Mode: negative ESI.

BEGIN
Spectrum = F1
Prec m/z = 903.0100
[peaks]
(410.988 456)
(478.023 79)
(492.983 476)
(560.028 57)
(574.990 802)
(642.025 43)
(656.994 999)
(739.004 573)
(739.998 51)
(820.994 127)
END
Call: Reads as salt cluster ion (C20H31O22F3Na8K-). RT 5.2 min.

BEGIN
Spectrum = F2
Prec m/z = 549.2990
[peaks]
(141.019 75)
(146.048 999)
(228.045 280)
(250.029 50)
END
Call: Candidate ion formulas, none certain: C29H45N2O6S- 0.08. RT 5.2 min.

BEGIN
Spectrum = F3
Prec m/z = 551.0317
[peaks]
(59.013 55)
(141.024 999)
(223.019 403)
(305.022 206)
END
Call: Reads as salt cluster ion (C14H21O14Na6-). A better scan would help confirm this. RT 5.2 min.

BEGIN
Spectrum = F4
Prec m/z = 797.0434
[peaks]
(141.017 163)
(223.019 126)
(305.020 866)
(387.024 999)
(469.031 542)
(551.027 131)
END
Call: Reads as salt cluster ion (C20H30O20Na9-). RT 5.2 min.

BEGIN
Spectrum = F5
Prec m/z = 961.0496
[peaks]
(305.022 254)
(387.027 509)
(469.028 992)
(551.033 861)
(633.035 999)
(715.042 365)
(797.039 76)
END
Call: Reads as salt cluster ion (C24H36O24Na11-). RT 5.2 min.

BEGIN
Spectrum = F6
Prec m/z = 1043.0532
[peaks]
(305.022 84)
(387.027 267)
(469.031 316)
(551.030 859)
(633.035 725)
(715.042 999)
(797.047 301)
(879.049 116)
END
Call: Reads as salt cluster ion (C26H39O26Na12-). RT 5.2 min.

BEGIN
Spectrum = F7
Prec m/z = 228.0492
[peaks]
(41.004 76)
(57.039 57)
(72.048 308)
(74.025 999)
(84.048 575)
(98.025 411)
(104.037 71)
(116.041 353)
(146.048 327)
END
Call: Tentative composition C7H9F3NO4-. This ion alone may not settle the call. RT 5.2 min.

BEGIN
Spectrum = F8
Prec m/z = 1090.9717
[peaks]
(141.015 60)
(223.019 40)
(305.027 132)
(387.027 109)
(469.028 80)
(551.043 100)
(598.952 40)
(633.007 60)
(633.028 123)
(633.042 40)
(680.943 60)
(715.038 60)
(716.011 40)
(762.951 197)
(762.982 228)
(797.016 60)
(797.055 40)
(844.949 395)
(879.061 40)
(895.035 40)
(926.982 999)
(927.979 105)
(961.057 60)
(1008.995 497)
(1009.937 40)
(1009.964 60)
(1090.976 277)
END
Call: Reads as salt cluster ion (C24H39O28PNa9K2-). A better scan would help confirm this. RT 5.2 min.

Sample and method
Sample origin: Homo sapiens
Acquired on: ABI Sciex 6600 TripleTOF
Material: Cultured cells
Strain: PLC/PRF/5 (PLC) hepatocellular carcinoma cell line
Genotype: wild type
Sample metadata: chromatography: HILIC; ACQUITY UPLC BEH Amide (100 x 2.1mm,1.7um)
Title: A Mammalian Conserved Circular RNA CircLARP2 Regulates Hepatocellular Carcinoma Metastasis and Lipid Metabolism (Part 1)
